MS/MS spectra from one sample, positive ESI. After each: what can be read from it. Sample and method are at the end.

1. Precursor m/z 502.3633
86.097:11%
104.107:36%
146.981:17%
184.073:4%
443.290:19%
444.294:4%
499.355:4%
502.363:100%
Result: [M+Na]+ of C25H54NO5P; a weak lead is 2-hydroxyicosyl 2-(trimethylazaniumyl)ethyl phosphate, CCCCCCCCCCCCCCCCCCC(O)COP(=O)([O-])OCC[N+](C)(C)C or something close to it. Class: Glycerophospholipids. Retention 12.1 min.
Candidates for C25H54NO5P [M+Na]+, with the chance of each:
  2-hydroxyicosyl 2-(trimethylazaniumyl)ethyl phosphate, CCCCCCCCCCCCCCCCCCC(O)COP(=O)([O-])OCC[N+](C)(C)C 19%
  CCCCCCCCCCCCCCCCOCC(C)COP(=O)([O-])OCC[N+](C)(C)C 9%
  CCCCCCCCCCCCCCCCCC(COP(=O)([O-])OCC[N+](C)(C)C)OC (in silico) 3%
  other 69%
Annotated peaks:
  86.097 = C5H12N+
  104.107 = C5H14NO+
  146.981 = C2H5NaO4P+
  443.290 = C22H45NaO5P+
  502.363 = C25H54NNaO5P+ precursor

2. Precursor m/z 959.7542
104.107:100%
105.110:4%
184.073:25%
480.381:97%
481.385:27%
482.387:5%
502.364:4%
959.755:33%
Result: C50H109N2O10P2+; most likely C25H54NO5P as [2M+H]+. No structure assigned. Class: Glycerophospholipids. This ion alone may not settle the call. Retention 12.1 min.
Annotated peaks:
  104.107 = C5H14NO+
  959.755 = C50H109N2O10P2+ precursor

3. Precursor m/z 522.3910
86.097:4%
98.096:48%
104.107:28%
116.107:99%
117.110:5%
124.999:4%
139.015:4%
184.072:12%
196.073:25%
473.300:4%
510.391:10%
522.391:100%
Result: C27H57NO6P+; most likely C27H56NO6P as [M+H]+. No structure assigned. Retention 12.3 min.
Annotated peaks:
  86.097 = C5H12N+
  98.096 = C6H12N+
  104.107 = C5H14NO+
  116.107 = C6H14NO+
  124.999 = C2H6O4P+
  139.015 = C3H8O4P+
  196.073 = C6H15NO4P+
  522.391 = C27H57NO6P+ precursor

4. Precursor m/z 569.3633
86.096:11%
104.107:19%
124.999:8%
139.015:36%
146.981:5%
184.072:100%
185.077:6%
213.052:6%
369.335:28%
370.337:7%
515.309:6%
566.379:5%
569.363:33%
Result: Low-mass fragments fit 104.107 C5H14NO+, 86.096 C5H12N+. Commonly read as 104.107 (choline), though other structures fit. Formula: undetermined. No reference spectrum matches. Retention 12.4 min.

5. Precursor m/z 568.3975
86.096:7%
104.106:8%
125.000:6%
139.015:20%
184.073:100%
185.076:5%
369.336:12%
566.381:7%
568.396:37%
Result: Tentatively the lipid LPC 20:0;O (C28H58NO8P, [M+H]+). Retention 12.5 min.
Annotated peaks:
  86.096 = C5H12N+
  104.106 = C5H14NO+
  125.000 = C2H6O4P+
  139.015 = C3H8O4P+
  369.336 = C23H45O3+
  568.396 = C28H59NO8P+ precursor

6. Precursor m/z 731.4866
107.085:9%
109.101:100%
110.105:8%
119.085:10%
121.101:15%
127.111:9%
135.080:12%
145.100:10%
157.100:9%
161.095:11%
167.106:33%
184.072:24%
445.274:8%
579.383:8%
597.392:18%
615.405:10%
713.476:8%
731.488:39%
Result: C46H67O7+; most likely C46H66O7 as [M+H]+. No structure assigned. Class: Prenol lipids. Retention 13.4 min.
Candidates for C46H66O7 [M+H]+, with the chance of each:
  19'-Hexanoyloxyfucoxanthinol, CCCCCC(=O)OCC(C=C=C1C(C)(C)CC(O)CC1(C)O)=CC=CC(C)=CC=CC=C(C)C=CC=C(C)C(=O)CC12OC1(C)CC(O)CC2(C)C 43%
  CCCCCC(=O)OCC(C=C=C1C(C)(C)CC(O)CC1(C)O)=CC=CC(C)=CC=CC=C(C)C=CC=C(C)C(O)=CC(=O)C1(C)CC(O)CC1(C)C 7%
  other 50%
Annotated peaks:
  107.085 = C8H11+
  109.101 = C8H13+
  119.085 = C9H11+
  121.101 = C9H13+
  127.111 = C8H15O+
  135.080 = C9H11O+
  145.100 = C11H13+
  157.100 = C12H13+
  161.095 = C11H13O+
  167.106 = C10H15O2+
  445.274 = C30H37O3+
  597.392 = C40H53O4+
  615.405 = C40H55O5+
  713.476 = C46H65O6+
  731.488 = C46H67O7+ precursor

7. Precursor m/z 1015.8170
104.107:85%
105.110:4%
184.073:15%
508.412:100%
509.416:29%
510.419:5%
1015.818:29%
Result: Best ion formula, uncertain: C61H112N2O7P+. Retention 13.7 min.
Annotated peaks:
  104.107 = C5H14NO+
  1015.818 = C61H112N2O7P+ precursor

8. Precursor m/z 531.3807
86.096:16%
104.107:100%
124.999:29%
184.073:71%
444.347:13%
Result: Low-mass fragments fit 104.107 C5H14NO+, 86.096 C5H12N+. Commonly read as 104.107 (choline), though other structures fit. Formula: undetermined. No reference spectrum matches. Retention 13.9 min.

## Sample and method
Organism: Dictyonella (sponge)
Run details: method: C18 reversed phase, positive ESI, Bruker ImpactII Qq-TOF; extract: dichloromethane-methanol (1:1); setting: Solomon Islands; material: frozen sponge tissue
Dataset: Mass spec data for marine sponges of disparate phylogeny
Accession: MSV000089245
